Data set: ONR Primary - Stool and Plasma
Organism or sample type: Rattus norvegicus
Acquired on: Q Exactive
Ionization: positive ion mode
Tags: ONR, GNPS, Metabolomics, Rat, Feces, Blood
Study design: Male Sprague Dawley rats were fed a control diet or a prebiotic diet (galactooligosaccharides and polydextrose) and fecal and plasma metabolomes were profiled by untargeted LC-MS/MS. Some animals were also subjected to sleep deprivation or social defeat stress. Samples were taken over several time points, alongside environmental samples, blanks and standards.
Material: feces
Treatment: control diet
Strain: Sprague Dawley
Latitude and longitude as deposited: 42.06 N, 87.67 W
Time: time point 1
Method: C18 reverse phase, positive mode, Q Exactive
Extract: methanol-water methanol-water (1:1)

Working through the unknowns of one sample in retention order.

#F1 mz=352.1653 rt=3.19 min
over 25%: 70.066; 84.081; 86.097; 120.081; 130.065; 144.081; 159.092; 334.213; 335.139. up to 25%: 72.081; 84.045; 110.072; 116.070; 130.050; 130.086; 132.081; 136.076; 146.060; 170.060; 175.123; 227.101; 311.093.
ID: [M+H]+ of C20H21N3O3; probably Trp-Phe, NC(Cc1c[nH]c2ccccc12)C(=O)NC(Cc1ccccc1)C(=O)O or a near isomer. Class: Carboxylic acids and derivatives. Confidence 0.80.
Fragment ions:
70.066: C4H8N+
72.081: C4H10N+
84.045: C4H6NO+
84.081: C5H10N+
86.097: C5H12N+
110.072: C5H8N3+
116.070: C5H10NO2+
120.081: C8H10N+
130.050: C5H8NO3+
130.065: C9H8N+
130.086: C6H12NO2+
132.081: C9H10N+
136.076: C8H10NO+
144.081: C10H10N+
146.060: C9H8NO+
159.092: C10H11N2+
170.060: C11H8NO+
175.123: C11H15N2+
335.139: C20H19N2O3+ (NH3 lost)
Structure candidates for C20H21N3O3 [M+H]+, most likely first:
Trp-Phe, NC(Cc1c[nH]c2ccccc12)C(=O)NC(Cc1ccccc1)C(=O)O, p=0.80
H-phe-trp-oh, NC(Cc1ccccc1)C(=O)NC(Cc1c[nH]c2ccccc12)C(=O)O, p=0.04
something else, p=0.16

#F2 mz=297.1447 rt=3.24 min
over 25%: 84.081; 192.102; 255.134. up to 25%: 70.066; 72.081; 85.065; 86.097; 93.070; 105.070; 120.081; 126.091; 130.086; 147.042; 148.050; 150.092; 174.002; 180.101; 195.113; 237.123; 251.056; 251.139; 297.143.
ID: C14H21N2O5+; most likely C14H20N2O5 as [M+H]+. No structure assigned. Class: Carboxylic acids and derivatives. Confidence 0.90.
Fragment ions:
70.066: C4H8N+
72.081: C4H10N+
84.081: C5H10N+
85.065: C5H9O+
86.097: C5H12N+
93.070: C7H9+
105.070: C8H9+
120.081: C8H10N+
126.091: C7H12NO+
130.086: C6H12NO2+
150.092: C9H12NO+
180.101: C10H14NO2+
192.102: C11H14NO2+
195.113: C10H15N2O2+
237.123: C12H17N2O3+ (C2H4O2 lost)
251.139: C13H19N2O3+ (CH2O2 lost)
255.134: C12H19N2O4+ (C2H2O lost)
297.143: precursor

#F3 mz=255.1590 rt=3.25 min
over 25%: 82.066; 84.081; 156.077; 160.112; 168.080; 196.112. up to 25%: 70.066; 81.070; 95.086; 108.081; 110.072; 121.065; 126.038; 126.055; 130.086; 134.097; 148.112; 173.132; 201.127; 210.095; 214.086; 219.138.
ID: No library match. Formula: undetermined. Mass differences fit 2 H2O to 219.138, 3 H2O to 201.127. Small ions: 148.112 C10H14N+, 134.097 C9H12N+, 121.065 C8H9O+, 110.072 C5H8N3+, 108.081 C7H10N+, 95.086 C7H11+, 84.081 C5H10N+, 82.066 C5H8N+, 81.070 C6H9+, 70.066 C4H8N+.

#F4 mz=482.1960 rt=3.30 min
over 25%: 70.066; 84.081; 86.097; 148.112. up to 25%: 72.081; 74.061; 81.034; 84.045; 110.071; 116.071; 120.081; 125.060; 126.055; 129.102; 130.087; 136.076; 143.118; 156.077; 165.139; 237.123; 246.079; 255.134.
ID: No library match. Tentative formulas, best first: C18H32N3O12+ (100% of fragment height). Small ions: 165.139 C10H17N2+, 148.112 C10H14N+, 136.076 C8H10NO+, 130.087 C6H12NO2+, 129.102 C6H13N2O+, 125.060 C7H9O2+, 120.081 C8H10N+, 116.071 C5H10NO2+, 110.071 C5H8N3+, 86.097 C5H12N+, 84.081 C5H10N+, 72.081 C4H10N+, 70.066 C4H8N+.

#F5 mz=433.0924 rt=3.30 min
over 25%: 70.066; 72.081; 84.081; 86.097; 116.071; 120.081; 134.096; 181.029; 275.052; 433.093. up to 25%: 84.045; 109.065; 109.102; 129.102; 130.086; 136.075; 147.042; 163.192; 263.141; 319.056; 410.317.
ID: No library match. Formula: undetermined. Small ions: 134.096 C9H12N+, 129.102 C6H13N2O+, 120.081 C8H10N+, 116.071 C5H10NO2+, 109.065 C7H9O+, 86.097 C5H12N+, 84.081 C5H10N+, 84.045 C4H6NO+, 72.081 C4H10N+.

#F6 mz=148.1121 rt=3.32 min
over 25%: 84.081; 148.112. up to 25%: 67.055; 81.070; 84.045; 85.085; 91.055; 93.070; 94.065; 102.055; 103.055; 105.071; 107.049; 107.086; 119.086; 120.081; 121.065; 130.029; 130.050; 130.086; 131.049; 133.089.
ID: Best ion formula, uncertain: C10H14N+. This ion alone may not settle the call.

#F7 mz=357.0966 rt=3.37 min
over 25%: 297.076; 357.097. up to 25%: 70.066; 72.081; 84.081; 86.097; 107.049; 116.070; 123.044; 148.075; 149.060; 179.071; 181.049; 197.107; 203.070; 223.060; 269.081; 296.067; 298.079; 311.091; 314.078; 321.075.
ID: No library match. Formula: undetermined. Mass differences fit C2H4O2 to 297.076. Small ions: 123.044 C7H7O2+, 116.070 C5H10NO2+, 86.097 C5H12N+, 84.081 C5H10N+, 70.066 C4H8N+.

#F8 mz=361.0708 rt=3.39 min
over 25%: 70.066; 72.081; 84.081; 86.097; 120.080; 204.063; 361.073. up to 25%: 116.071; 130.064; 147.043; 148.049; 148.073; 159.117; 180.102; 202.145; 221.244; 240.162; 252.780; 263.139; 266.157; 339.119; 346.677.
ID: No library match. Tentative formulas, best first: C18H15N2NaO3P+ (70% of fragment height). Small ions: 159.117 C12H15+, 120.080 C8H10N+, 116.071 C5H10NO2+, 86.097 C5H12N+, 84.081 C5H10N+, 72.081 C4H10N+, 70.066 C4H8N+.
